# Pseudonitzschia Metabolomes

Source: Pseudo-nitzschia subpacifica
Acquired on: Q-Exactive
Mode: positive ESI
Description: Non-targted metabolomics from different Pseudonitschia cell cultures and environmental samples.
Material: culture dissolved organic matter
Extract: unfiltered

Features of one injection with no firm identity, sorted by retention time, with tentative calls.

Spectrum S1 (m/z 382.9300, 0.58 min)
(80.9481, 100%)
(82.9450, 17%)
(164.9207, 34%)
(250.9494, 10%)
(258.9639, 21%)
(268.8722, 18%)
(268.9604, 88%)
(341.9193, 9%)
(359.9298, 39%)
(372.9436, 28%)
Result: Likely inorganic or metal-containing ion.

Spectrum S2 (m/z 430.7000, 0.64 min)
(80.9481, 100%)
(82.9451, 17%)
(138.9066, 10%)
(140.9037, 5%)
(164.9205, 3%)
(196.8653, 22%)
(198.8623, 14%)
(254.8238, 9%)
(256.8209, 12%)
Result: Likely inorganic or metal-containing ion.

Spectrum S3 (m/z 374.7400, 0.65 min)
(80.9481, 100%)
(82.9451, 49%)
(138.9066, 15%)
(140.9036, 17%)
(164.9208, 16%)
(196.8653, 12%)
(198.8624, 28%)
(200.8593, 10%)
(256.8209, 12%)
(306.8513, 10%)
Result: Likely inorganic or metal-containing ion.

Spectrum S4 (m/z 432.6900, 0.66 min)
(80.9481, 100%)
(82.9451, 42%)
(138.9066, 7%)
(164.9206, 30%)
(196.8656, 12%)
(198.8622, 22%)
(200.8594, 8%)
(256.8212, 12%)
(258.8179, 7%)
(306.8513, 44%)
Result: Likely inorganic or metal-containing ion.

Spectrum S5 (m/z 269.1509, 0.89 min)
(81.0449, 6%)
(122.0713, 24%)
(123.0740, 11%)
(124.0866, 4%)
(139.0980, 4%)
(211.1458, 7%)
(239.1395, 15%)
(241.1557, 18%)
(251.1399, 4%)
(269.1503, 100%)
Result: Precursor loses H2O to 251.1399, CO to 241.1557, CH2O to 239.1395. By mass alone: 139.0980 C6H11N4+, 124.0866 C6H10N3+, 122.0713 C6H8N3+, 81.0449 C4H5N2+.

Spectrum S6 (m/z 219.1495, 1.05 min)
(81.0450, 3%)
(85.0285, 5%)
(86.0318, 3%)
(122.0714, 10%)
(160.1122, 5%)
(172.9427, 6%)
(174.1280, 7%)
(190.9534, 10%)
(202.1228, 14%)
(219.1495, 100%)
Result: Composition C13H19N2O+; not identified further.

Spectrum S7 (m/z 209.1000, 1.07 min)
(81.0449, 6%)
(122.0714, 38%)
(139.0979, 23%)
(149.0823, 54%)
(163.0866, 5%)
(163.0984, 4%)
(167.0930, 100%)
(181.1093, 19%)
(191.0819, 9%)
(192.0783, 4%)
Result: By mass alone: 139.0979 C6H11N4+, 81.0449 C4H5N2+.

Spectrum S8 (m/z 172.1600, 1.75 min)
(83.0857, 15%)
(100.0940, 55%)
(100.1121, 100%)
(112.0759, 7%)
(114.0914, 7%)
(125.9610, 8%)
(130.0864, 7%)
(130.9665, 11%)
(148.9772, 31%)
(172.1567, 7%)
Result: Unknown.
